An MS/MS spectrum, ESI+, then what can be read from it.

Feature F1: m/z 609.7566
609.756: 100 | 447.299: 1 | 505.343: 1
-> Reads as inorganic or metal-containing ion. This scan alone may not settle the call. Observed at 10.4 min.

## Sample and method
Sample origin: Homo sapiens
Instrument: impact
Study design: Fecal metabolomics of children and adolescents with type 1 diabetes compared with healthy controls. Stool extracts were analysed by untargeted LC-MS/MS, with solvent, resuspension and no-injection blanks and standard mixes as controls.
Sample metadata: material: feces; extract: methanol-water (1:1); clinical group: type 1 diabetes; method: C18 reverse phase, positive ESI, Bruker Maxis Impact
Study: SEED Grants - - Fecal
Keywords: GNPS, SEED Grants, Metabolomics, Fecal
